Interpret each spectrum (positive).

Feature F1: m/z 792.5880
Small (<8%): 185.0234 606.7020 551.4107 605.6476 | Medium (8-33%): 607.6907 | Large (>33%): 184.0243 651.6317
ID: Ion formula probably C46H83NO7P+. This ion alone may not settle the call. RT 3262 s.

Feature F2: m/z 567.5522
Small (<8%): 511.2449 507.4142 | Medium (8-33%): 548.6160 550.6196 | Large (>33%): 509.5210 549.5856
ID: Likely inorganic or metal-containing ion. This scan alone may not settle the call. Estimated probability 0.78. RT 3266 s.

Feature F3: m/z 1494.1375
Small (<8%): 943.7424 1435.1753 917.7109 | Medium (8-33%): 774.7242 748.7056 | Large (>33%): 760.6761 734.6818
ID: Ion formula probably C80H164N2NaO16P2+. This ion alone may not settle the call. Some main peaks are unassigned, so the spectrum may be mixed. RT 3309 s.

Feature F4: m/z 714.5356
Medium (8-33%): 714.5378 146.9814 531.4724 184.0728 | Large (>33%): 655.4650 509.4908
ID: Probably PC O-30:0, C38H78NO7P, as [M+Na]+. Estimated probability 0.89. RT 3250 s.
Peak assignments: 146.9814 = C2H5NaO4P+; 509.4908 = C33H65O3+; 531.4724 = C33H64NaO3+ (loss of C5H14NO4P); 655.4650 = C35H69NaO7P+ (loss of C3H9N); 714.5378 = precursor

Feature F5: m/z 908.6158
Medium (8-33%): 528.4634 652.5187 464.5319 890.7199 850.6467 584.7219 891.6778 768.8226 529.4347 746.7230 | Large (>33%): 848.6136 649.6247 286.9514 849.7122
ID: A weak lead: PI 38:2, C47H87O13P, [M+NH4]+. Estimated probability 0.58. RT 3273 s.
Peak assignments: 529.4347 = C31H62O4P+; 649.6247 = C46H81O+; 652.5187 = C39H73O5P+•

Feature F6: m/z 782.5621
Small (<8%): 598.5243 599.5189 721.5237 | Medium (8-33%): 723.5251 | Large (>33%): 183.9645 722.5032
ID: Probably PC 36:4, C44H80NO8P, as [M+H]+. This scan alone may not settle the call. Estimated probability 0.88. RT 3268 s.
Peak assignments: 183.9645 = C2H3NO7P+; 599.5189 = C43H67O+ (loss of CH14NO7P)

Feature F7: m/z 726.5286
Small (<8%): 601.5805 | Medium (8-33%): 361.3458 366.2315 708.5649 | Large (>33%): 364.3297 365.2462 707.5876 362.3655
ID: Ion formula probably C41H75NO7P+. The selected precursor is its M+2 isotope peak. RT 3325 s.

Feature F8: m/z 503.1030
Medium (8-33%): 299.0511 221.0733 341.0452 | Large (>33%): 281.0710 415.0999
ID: Likely siloxane background ion. This scan alone may not settle the call. Estimated probability 0.93. RT 3341 s.

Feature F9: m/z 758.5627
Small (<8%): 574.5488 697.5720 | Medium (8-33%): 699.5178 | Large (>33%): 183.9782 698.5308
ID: A weak lead: PC 34:2, C42H80NO8P, [M+H]+. This scan alone may not settle the call. Estimated probability 0.67. RT 3296 s.
Peak assignments: 699.5178 = C39H74NO7P+•

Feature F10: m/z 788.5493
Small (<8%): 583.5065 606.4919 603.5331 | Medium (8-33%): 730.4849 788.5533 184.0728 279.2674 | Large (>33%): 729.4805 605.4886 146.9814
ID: Probably PC O-36:5, C44H80NO7P, as [M+Na]+. Estimated probability 0.89. RT 3277 s.
Peak assignments: 146.9814 = C2H5NaO4P+; 279.2674 = C19H35O+; 603.5331 = C39H71O4+ (loss of C5H9NNaO3P); 729.4805 = C41H71NaO7P+ (loss of C3H9N); 788.5533 = precursor

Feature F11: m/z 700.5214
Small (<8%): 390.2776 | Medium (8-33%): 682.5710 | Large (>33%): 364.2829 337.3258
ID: Ion formula C39H75NO7P+; adduct and structure open. Likely class: Glycerophospholipids. This scan alone may not settle the call. Estimated probability 0.97. RT 3341 s.
Peak assignments: 364.2829 = C22H38NO3+

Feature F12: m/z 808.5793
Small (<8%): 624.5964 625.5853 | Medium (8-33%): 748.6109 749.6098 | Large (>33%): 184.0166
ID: Ion formula probably C46H83NO8P+. RT 3237 s.

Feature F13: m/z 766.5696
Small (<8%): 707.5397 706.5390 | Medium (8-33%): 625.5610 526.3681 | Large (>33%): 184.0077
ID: Ion formula probably C44H81NO7P+. This scan alone may not settle the call. RT 3298 s.

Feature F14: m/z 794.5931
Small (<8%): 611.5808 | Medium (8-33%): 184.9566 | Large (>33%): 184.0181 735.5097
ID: Ion formula probably C46H83NO7P+. The selected precursor is its M+2 isotope peak. RT 3272 s.

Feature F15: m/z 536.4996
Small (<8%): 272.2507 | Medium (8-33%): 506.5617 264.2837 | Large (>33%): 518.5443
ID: Ion formula C34H66NO3+; adduct and structure open. This scan alone may not settle the call. Some main peaks are unassigned, so the spectrum may be mixed. RT 3264 s.

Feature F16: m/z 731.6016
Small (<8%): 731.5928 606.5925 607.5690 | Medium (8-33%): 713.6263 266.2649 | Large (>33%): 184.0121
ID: Ion formula C41H84N2O6P+; adduct and structure open. This scan alone may not settle the call. Estimated probability 0.92. RT 3283 s.

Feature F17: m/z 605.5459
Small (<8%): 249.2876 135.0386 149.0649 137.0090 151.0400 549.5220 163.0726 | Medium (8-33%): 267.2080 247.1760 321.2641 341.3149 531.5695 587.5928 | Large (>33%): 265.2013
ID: Ion formula C39H73O4+; adduct and structure open. This scan alone may not settle the call. RT 3302 s.

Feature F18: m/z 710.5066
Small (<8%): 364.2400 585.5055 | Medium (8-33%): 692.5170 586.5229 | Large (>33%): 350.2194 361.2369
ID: Ion formula C40H73NO7P+; adduct and structure open. Likely class: Glycerophospholipids. This scan alone may not settle the call. Estimated probability 0.98. RT 3236 s.
Peak assignments: 361.2369 = C22H33O4+

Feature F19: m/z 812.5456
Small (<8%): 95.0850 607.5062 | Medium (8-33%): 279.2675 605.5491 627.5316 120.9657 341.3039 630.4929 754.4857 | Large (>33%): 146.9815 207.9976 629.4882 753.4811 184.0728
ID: Low-mass fragments fit 95.0850 C7H11+. RT 3238 s.

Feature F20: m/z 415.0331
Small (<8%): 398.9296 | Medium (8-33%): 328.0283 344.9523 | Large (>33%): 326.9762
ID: Likely inorganic or metal-containing ion. Estimated probability 0.65. RT 3340 s.

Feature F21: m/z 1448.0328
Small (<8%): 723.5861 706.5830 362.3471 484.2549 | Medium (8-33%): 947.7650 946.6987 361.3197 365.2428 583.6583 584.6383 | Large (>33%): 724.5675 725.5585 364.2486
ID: Ion formula C82H149N2O14P2+; adduct and structure open. This ion alone may not settle the call. Some main peaks are unassigned, so the spectrum may be mixed. RT 3327 s.

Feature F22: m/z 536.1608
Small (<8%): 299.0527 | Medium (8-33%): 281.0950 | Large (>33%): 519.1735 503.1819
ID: Likely siloxane background ion. This scan alone may not settle the call. Estimated probability 0.93. RT 3337 s.

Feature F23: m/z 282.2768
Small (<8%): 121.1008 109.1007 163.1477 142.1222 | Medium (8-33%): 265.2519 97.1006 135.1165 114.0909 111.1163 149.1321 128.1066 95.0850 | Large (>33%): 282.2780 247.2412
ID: A weak lead: FA 18:1 amide, C18H35NO, [M+H]+. Estimated probability 0.61. RT 3338 s.
Peak assignments: 95.0850 = C7H11+ (loss of C11H25NO); 97.1006 = C7H13+ (loss of C11H23NO); 109.1007 = C8H13+ (loss of C10H23NO); 111.1163 = C8H15+ (loss of C10H21NO); 114.0909 = C6H12NO+ (loss of C12H24); 121.1008 = C9H13+ (loss of C9H23NO); 128.1066 = C7H14NO+ (loss of C11H22); 135.1165 = C10H15+ (loss of C8H21NO); 142.1222 = C8H16NO+ (loss of C10H20); 149.1321 = C11H17+ (loss of C7H19NO); 247.2412 = C18H31+ (loss of H2O + NH3); 265.2519 = C18H33O+ (loss of NH3); 282.2780 = precursor

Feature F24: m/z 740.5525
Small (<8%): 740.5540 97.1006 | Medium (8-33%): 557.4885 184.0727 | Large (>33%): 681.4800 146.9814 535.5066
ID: A weak lead: PC O-32:1, C40H80NO7P, [M+Na]+. Estimated probability 0.55. RT 3279 s.
Peak assignments: 146.9814 = C2H5NaO4P+; 681.4800 = C37H71NaO7P+ (loss of C3H9N); 740.5540 = precursor

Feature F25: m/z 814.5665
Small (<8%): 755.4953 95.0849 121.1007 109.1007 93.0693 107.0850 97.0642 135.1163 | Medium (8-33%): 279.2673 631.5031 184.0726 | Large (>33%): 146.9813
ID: Probably PC O-38:6, C46H82NO7P, as [M+Na]+. Estimated probability 0.86. RT 3300 s.
Peak assignments: 93.0693 = C7H9+; 95.0849 = C7H11+; 109.1007 = C8H13+; 121.1007 = C9H13+; 146.9813 = C2H5NaO4P+; 279.2673 = C19H35O+; 755.4953 = C43H73NaO7P+ (loss of C3H9N)

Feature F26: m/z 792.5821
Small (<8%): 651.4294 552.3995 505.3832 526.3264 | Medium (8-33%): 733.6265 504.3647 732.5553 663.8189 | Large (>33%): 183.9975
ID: Ion formula probably C46H83NO7P+. This scan alone may not settle the call. Some main peaks are unassigned, so the spectrum may be mixed. RT 3323 s.

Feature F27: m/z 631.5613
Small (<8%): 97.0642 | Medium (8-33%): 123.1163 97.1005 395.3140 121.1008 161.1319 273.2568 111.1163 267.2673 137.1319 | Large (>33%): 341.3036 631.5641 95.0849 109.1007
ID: Ion C41H75O4+, likely [M+H-H2O]+ of C41H76O5; structure open. Likely class: Glycerolipids. Estimated probability 0.91. RT 3267 s.
Peak assignments: 95.0849 = C7H11+; 97.0642 = C6H9O+; 97.1005 = C7H13+; 109.1007 = C8H13+; 111.1163 = C8H15+; 121.1008 = C9H13+; 123.1163 = C9H15+; 137.1319 = C10H17+; 161.1319 = C12H17+; 267.2673 = C18H35O+; 273.2568 = C20H33+; 341.3036 = C21H41O3+; 395.3140 = C24H43O4+; 631.5641 = precursor

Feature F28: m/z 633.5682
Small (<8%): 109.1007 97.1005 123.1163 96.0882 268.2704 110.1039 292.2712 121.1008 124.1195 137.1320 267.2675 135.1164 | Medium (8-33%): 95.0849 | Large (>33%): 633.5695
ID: Low-mass fragments fit 137.1320 C10H17+, 135.1164 C10H15+, 123.1163 C9H15+, 121.1008 C9H13+, 109.1007 C8H13+, 97.1005 C7H13+, 95.0849 C7H11+. RT 3226 s.

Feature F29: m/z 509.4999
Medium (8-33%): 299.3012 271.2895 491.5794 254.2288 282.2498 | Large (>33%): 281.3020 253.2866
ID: Ion formula C32H65N2O2+; adduct and structure open. This scan alone may not settle the call. Some main peaks are unassigned, so the spectrum may be mixed. RT 3257 s.

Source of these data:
Source: Homo sapiens
Acquired on: LTQ Orbitrap Velos
Sample metadata: method: lipidomics, positive mode; time: 24 hours; material: Calu-3 2B4 cells; treatment: icMERS-CoV infection
Project: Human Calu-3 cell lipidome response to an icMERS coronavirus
